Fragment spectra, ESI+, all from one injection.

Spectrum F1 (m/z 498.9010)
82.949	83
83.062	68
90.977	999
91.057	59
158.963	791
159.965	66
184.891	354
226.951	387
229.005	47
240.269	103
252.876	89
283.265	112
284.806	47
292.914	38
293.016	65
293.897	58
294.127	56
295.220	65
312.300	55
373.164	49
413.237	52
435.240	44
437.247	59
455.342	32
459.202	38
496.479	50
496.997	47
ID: Likely inorganic or metal-containing ion. Confidence 0.80. tR 6.9 min.

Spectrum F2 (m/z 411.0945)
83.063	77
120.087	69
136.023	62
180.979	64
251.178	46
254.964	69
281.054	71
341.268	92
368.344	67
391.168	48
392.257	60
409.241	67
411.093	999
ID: Tentative composition C20H15F3N2NaO3+. This ion alone may not settle the call. tR 6.6 min.

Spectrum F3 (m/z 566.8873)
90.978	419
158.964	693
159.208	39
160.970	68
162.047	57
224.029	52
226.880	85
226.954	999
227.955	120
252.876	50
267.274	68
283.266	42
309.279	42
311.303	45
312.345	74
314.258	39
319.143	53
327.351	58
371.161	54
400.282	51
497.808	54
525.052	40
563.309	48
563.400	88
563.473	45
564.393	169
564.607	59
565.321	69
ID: Reads as salt cluster ion (C8O8F12Na5+). This scan alone may not settle the call. Confidence 0.80. tR 7.0 min.

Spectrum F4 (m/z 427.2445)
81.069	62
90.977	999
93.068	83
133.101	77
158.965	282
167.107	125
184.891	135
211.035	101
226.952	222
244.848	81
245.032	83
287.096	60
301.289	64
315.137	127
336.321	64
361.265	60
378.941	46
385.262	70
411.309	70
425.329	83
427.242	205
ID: Tentative composition C24H36NaO5+. This scan alone may not settle the call. Much of the strong signal is not assigned to this ion. tR 6.9 min.

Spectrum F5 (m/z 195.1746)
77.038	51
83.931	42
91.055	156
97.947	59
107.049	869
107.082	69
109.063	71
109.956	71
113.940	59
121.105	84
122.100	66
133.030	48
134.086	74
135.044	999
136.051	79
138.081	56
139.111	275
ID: C13H23O+; most likely C13H22O as [M+H]+. No structure assigned. tR 6.2 min.

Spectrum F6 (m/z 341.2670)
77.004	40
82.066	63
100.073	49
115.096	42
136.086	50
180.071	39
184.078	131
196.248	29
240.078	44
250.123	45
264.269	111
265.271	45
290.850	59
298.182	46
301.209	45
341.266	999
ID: Tentative composition C20H37O4+. This scan alone may not settle the call. tR 6.6 min.

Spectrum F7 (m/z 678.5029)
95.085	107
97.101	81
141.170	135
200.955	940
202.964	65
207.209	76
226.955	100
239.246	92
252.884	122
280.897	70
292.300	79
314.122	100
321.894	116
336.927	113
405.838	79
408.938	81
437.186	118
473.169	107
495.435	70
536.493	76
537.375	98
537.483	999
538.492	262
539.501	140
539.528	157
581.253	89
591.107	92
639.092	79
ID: Tentative composition C36H73NO8P+. This scan alone may not settle the call. tR 6.4 min.

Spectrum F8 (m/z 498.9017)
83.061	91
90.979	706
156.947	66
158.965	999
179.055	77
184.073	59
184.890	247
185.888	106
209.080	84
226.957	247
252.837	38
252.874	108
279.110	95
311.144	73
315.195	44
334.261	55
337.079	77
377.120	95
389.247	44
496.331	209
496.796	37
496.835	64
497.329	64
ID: Likely inorganic or metal-containing ion. Confidence 0.80. tR 6.8 min.

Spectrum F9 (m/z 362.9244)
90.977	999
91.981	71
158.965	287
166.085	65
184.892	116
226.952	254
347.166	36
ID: Likely inorganic or metal-containing ion. Confidence 0.80. tR 6.8 min.

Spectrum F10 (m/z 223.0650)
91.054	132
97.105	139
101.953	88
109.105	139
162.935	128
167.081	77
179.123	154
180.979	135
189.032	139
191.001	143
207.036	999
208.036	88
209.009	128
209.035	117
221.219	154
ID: Likely siloxane background ion. This scan alone may not settle the call. Confidence 0.93. tR 5.9 min.

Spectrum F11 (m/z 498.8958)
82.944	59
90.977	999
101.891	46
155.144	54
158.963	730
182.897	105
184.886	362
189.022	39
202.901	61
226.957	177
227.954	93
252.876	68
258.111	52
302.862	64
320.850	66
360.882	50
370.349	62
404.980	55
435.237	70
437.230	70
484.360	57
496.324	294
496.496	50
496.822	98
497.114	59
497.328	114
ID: Likely inorganic or metal-containing ion. Confidence 0.65. tR 6.8 min.

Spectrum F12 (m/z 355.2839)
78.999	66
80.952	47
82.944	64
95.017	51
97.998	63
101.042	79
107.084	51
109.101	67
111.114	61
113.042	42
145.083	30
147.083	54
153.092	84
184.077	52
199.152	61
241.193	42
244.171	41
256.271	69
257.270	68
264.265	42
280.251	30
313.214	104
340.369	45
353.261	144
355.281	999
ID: Mass differences fit C2H5NO2 to 280.251. Fragments with one fitting formula: 153.092 C9H13O2+, 109.101 C8H13+. tR 6.7 min.

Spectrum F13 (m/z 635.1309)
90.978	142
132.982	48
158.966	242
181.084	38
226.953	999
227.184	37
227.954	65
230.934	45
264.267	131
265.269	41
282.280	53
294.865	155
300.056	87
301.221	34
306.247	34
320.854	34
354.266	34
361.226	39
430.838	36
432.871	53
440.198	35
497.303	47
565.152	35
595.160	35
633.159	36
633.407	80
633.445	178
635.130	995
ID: Likely inorganic or metal-containing ion. This scan alone may not settle the call. Confidence 0.78. tR 6.9 min.

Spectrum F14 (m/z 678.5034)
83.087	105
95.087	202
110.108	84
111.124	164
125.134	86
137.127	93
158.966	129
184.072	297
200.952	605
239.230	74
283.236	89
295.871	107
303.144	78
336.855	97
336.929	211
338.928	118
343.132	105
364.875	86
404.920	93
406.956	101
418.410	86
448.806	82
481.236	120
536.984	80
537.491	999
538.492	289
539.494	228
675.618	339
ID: The ion is C36H73NO8P+. This scan alone may not settle the call. Much of the strong signal is not assigned to this ion. tR 6.5 min.

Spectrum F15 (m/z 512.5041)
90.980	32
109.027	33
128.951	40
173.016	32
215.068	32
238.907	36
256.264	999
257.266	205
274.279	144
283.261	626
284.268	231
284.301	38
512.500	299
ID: The ion is C32H66NO3+. This scan alone may not settle the call. tR 6.7 min.

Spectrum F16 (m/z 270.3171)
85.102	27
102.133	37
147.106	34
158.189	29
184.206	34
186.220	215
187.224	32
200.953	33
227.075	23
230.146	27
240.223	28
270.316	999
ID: The ion is C18H40N+. This scan alone may not settle the call. tR 6.9 min.

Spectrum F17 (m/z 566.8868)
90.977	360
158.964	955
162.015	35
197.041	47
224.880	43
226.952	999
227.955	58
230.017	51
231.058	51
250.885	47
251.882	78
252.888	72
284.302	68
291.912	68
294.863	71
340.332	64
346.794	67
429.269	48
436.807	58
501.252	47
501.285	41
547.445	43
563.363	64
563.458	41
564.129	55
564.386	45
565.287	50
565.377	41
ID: Likely inorganic or metal-containing ion. Confidence 0.80. tR 6.9 min.

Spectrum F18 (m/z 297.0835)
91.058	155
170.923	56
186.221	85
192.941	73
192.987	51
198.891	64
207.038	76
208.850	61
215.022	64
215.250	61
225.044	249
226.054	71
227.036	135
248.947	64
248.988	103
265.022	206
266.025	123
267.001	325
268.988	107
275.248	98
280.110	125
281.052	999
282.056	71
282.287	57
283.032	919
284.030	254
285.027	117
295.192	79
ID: Likely siloxane background ion. This scan alone may not settle the call. Confidence 0.93. tR 6.0 min.

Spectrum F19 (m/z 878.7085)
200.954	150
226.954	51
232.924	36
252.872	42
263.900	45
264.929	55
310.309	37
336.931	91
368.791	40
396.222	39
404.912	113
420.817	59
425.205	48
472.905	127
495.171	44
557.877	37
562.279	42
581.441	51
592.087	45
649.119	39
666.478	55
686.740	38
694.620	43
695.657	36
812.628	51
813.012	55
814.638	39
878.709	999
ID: Tentative composition C49H98N3NaO6P+. This ion alone may not settle the call. tR 6.8 min.

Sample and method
Mass spectrometer: maXis
Run type: blank
Method: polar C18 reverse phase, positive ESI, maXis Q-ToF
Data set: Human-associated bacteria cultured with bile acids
